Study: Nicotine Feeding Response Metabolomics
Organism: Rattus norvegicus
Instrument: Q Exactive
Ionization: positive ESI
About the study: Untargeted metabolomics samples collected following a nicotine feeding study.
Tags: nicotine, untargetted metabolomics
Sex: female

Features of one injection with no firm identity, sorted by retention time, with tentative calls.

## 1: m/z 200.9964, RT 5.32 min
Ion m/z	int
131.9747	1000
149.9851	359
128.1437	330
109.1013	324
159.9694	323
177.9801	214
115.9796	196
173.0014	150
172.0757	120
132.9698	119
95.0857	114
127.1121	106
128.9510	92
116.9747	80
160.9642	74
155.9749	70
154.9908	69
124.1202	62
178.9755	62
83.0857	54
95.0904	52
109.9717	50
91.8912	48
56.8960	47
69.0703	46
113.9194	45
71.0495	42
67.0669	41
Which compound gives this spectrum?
Likely inorganic or metal-containing ion. Estimated probability 0.80.

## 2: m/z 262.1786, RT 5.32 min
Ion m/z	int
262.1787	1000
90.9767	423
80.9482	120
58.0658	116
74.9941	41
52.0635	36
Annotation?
Likely inorganic or metal-containing ion. This scan alone may not settle the call. Estimated probability 0.78.

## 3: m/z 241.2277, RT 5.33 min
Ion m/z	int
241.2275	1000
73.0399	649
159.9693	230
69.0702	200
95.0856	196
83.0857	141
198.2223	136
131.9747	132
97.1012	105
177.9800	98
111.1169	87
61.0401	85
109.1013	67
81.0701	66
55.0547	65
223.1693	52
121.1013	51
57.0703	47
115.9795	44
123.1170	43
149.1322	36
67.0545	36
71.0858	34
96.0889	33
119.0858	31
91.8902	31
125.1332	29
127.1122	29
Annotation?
Tentative composition C14H29N2O+. Estimated probability 0.79.
Peak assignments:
  m/z 241.2275 C14H29N2O+ precursor
  m/z 198.2223 C13H28N+ loss of HNCO
  m/z 149.1322 C11H17+ loss of C3H12N2O
  m/z 127.1122 C8H15O+
  m/z 125.1332 C9H17+
  m/z 123.1170 C9H15+
  m/z 121.1013 C9H13+
  m/z 119.0858 C9H11+
  m/z 111.1169 C8H15+
  m/z 109.1013 C8H13+
  m/z 97.1012 C7H13+
  m/z 95.0856 C7H11+
  m/z 83.0857 C6H11+
  m/z 81.0701 C6H9+
  m/z 73.0399 C2H5N2O+
  m/z 71.0858 C5H11+
  m/z 69.0702 C5H9+
  m/z 67.0545 C5H7+
  m/z 57.0703 C4H9+
  m/z 55.0547 C4H7+

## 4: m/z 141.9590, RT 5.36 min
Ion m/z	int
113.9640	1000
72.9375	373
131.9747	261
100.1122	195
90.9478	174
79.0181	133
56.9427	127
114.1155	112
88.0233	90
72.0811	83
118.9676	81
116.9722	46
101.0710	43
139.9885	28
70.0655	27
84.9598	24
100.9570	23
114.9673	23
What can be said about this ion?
Likely inorganic or metal-containing ion. Estimated probability 0.80.

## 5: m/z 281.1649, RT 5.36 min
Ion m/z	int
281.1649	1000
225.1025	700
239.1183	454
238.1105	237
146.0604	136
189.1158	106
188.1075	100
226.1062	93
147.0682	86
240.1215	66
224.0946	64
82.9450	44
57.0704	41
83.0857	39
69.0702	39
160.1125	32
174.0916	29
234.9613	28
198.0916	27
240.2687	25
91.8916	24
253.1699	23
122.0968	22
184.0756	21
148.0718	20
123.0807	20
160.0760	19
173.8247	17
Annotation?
Tentative composition C18H21N2O+. Estimated probability 0.73.
Peak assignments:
  m/z 281.1649 C18H21N2O+ precursor
  m/z 239.1183 C15H15N2O+ loss of C3H6
  m/z 238.1105 C15H14N2O+•
  m/z 225.1025 C14H13N2O+ loss of C4H8
  m/z 189.1158 C12H15NO+•
  m/z 188.1075 C12H14NO+ loss of C6H7N
  m/z 174.0916 C11H12NO+
  m/z 160.1125 C11H14N+
  m/z 147.0682 C9H9NO+•
  m/z 146.0604 C9H8NO+
  m/z 83.0857 C6H11+
  m/z 69.0702 C5H9+
  m/z 57.0704 C4H9+

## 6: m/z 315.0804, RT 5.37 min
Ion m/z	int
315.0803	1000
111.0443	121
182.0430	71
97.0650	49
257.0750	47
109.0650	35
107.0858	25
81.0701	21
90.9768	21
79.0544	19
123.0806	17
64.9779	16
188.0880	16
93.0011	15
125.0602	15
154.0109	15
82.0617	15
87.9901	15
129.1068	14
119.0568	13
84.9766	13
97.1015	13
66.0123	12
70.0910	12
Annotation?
Tentatively EDTA, O=C(O)CN(CCN(CC(=O)O)CC(=O)O)CC(=O)O (C10H16N2O8, [M+Na]+). Class: Carboxylic acids and derivatives. Estimated probability 0.69.
Candidates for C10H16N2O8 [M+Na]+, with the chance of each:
  EDTA, O=C(O)CN(CCN(CC(=O)O)CC(=O)O)CC(=O)O (0.69)
  O=CC(O)N(CCN(CC(=O)O)CC(=O)O)CC(=O)O (0.08)
  C=COON(CCN(CC(=O)O)CC(=O)O)OOC=C (0.06)
  O=COCN(CCN(CC(=O)O)CC(=O)O)CC(=O)O (0.05)
  something else (0.12)
Peak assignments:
  m/z 315.0803 C10H16N2NaO8+ precursor
  m/z 257.0750 C8H14N2NaO6+ loss of C2H2O2
  m/z 182.0430 C6H9NNaO4+
  m/z 154.0109 C4H5NNaO4+
  m/z 125.0602 C7H9O2+
  m/z 123.0806 C8H11O+
  m/z 111.0443 C6H7O2+
  m/z 109.0650 C7H9O+
  m/z 107.0858 C8H11+
  m/z 97.1015 C7H13+
  m/z 97.0650 C6H9O+
  m/z 81.0701 C6H9+
  m/z 79.0544 C6H7+

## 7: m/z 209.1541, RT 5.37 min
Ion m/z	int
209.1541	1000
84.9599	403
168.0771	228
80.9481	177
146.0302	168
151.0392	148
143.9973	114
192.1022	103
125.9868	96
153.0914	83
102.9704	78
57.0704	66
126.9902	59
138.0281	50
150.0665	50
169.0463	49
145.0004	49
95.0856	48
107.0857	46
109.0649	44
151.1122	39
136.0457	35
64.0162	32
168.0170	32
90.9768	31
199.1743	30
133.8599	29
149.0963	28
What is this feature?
The ion is C13H21O2+. This scan alone may not settle the call. Some main peaks are unassigned, so the spectrum may be mixed.

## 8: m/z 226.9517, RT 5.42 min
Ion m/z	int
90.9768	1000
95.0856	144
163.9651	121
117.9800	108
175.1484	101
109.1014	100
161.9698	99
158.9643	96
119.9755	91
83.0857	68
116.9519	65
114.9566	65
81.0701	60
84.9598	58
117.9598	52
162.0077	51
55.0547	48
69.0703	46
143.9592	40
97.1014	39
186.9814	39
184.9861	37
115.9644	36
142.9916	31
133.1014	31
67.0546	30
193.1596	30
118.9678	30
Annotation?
Probably not a sample metabolite as such: salt cluster ion, C3HO4F3Na3+. Estimated probability 0.93.

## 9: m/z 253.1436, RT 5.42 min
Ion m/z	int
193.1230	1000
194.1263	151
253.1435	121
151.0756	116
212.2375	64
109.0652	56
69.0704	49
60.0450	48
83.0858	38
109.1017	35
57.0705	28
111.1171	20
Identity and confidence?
Ion C14H21O4+, likely [M+H]+ of C14H20O4; structure open. Estimated probability 0.88.
Peak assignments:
  m/z 253.1435 C14H21O4+ precursor
  m/z 193.1230 C12H17O2+ loss of C2H4O2
  m/z 151.0756 C9H11O2+
  m/z 109.0652 C7H9O+
  m/z 69.0704 C5H9+

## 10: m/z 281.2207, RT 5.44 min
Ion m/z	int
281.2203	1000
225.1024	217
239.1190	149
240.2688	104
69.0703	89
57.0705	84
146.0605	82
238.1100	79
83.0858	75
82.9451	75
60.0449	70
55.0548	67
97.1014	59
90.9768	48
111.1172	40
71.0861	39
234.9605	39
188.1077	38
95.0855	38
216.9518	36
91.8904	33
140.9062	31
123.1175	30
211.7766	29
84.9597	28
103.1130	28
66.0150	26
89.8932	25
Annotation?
By mass alone: 111.1172 C8H15+, 97.1014 C7H13+, 95.0855 C7H11+, 83.0858 C6H11+, 71.0861 C5H11+, 69.0703 C5H9+, 60.0449 C2H6NO+, 57.0705 C4H9+, 55.0548 C4H7+.

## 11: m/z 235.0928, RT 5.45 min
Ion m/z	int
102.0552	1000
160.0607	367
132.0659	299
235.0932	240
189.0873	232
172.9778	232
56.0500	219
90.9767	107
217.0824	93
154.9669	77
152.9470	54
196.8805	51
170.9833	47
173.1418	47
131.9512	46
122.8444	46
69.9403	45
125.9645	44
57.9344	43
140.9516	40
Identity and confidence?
Tentatively Ethylenediaminetriacetic acid, O=C(O)CNCCN(CC(=O)O)CC(=O)O (C8H14N2O6, [M+H]+). Estimated probability 0.68.
Candidates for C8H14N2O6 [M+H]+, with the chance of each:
  Ethylenediaminetriacetic acid, O=C(O)CNCCN(CC(=O)O)CC(=O)O (0.68)
  something else (0.32)
Peak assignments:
  m/z 235.0932 C8H15N2O6+ precursor
  m/z 217.0824 C8H13N2O5+ loss of H2O
  m/z 189.0873 C7H13N2O4+ loss of CH2O2
  m/z 160.0607 C6H10NO4+ loss of C2H5NO2
  m/z 132.0659 C5H10NO3+
  m/z 102.0552 C4H8NO2+
  m/z 56.0500 C3H6N+

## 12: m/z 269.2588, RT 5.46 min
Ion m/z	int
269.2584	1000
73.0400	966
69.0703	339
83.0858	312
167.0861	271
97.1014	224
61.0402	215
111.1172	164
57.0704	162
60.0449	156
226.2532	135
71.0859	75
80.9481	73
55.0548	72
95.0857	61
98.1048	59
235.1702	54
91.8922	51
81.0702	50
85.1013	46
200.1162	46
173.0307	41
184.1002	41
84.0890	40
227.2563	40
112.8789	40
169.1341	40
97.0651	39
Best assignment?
Tentative composition C16H33N2O+. This scan alone may not settle the call. Estimated probability 0.89.
Peak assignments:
  m/z 269.2584 C16H33N2O+ precursor
  m/z 226.2532 C15H32N+ loss of HNCO
  m/z 169.1341 C9H17N2O+
  m/z 111.1172 C8H15+
  m/z 97.1014 C7H13+
  m/z 97.0651 C6H9O+
  m/z 95.0857 C7H11+
  m/z 85.1013 C6H13+
  m/z 83.0858 C6H11+
  m/z 81.0702 C6H9+
  m/z 73.0400 C2H5N2O+
  m/z 71.0859 C5H11+
  m/z 69.0703 C5H9+
  m/z 60.0449 C2H6NO+
  m/z 57.0704 C4H9+
  m/z 55.0548 C4H7+

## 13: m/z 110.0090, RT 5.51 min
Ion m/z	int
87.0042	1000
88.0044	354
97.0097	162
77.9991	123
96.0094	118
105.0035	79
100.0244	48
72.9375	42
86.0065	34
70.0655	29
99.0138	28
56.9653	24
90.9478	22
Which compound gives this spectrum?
Probably not a sample metabolite as such: magnesium adduct ion, MgC3H4NO2+. Estimated probability 0.94.

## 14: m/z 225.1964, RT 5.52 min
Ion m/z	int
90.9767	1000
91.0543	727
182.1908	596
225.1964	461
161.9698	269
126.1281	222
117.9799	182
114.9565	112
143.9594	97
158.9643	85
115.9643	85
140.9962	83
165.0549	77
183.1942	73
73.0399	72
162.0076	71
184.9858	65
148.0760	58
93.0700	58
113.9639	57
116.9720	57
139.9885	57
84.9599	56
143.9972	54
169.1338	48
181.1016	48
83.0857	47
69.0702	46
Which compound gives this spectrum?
Tentative composition C13H25N2O+. This spectrum alone may not be enough to confirm it.

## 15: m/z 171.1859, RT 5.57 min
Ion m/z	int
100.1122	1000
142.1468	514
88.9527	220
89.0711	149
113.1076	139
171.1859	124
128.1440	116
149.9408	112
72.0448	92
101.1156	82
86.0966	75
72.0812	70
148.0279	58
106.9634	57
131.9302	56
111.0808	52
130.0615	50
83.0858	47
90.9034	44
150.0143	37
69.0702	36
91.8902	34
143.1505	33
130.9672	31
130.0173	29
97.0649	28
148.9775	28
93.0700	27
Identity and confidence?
Ion C10H23N2+, likely [M+H]+ of C10H22N2; structure open. Estimated probability 0.88.
Candidates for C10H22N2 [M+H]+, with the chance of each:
  N,N,N',N'-tetraethylethene-1,2-diamine, CCN(C=CN(CC)CC)CC (0.15)
  something else (0.85)
Peak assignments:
  m/z 171.1859 C10H23N2+ precursor
  m/z 128.1440 C8H18N+ loss of C2H5N
  m/z 113.1076 C6H13N2+ loss of C4H10
  m/z 100.1122 C6H14N+ loss of C4H9N
  m/z 86.0966 C5H12N+ loss of C5H11N
  m/z 83.0858 C6H11+ loss of C4H12N2
  m/z 72.0812 C4H10N+ loss of C6H13N

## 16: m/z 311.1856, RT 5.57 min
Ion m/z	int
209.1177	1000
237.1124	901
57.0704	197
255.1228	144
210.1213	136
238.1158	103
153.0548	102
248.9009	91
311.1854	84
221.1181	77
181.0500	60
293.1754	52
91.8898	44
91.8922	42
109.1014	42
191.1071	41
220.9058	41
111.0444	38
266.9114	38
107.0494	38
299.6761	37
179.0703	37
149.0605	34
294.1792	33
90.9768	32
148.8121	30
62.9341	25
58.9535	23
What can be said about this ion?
Ion C17H27O5+, likely [M+H]+ of C17H26O5; structure open. Estimated probability 0.80.
Peak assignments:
  m/z 311.1854 C17H27O5+ precursor
  m/z 293.1754 C17H25O4+ loss of H2O
  m/z 255.1228 C13H19O5+ loss of C4H8
  m/z 237.1124 C13H17O4+ loss of C4H10O
  m/z 221.1181 C13H17O3+ loss of C4H10O2
  m/z 209.1177 C12H17O3+
  m/z 191.1071 C12H15O2+
  m/z 181.0500 C9H9O4+
  m/z 153.0548 C8H9O3+
  m/z 109.1014 C8H13+
  m/z 57.0704 C4H9+

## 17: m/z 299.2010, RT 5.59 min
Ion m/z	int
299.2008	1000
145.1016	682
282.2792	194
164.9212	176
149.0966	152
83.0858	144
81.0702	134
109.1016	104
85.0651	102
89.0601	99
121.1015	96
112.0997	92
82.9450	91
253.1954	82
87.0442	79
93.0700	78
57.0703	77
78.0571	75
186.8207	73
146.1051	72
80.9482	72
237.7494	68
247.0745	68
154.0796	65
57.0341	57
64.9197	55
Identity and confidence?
Ion C20H27O2+, likely [M+H]+ of C20H26O2; structure open. Estimated probability 0.74.
Candidates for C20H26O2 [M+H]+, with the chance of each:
  CCC1CCC2C3CC=C4C=CC(=O)C(=O)C4C3CCC12C (0.14)
  something else (0.86)
Peak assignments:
  m/z 299.2008 C20H27O2+ precursor
  m/z 253.1954 C19H25+ loss of CH2O2
  m/z 149.0966 C10H13O+
  m/z 145.1016 C11H13+
  m/z 121.1015 C9H13+
  m/z 109.1016 C8H13+
  m/z 93.0700 C7H9+
  m/z 87.0442 C4H7O2+
  m/z 85.0651 C5H9O+
  m/z 83.0858 C6H11+
  m/z 81.0702 C6H9+
  m/z 57.0703 C4H9+
  m/z 57.0341 C3H5O+

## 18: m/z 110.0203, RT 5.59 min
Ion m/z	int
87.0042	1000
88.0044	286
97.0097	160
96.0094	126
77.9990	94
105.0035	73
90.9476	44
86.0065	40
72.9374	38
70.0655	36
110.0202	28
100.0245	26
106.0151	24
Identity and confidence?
Probably not a sample metabolite as such: magnesium adduct ion, MgC2H4N3O+. Estimated probability 0.91.

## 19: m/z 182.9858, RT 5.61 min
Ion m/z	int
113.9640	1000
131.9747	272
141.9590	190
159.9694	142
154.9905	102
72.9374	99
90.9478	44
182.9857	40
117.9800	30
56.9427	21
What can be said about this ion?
Likely inorganic or metal-containing ion. Estimated probability 0.80.
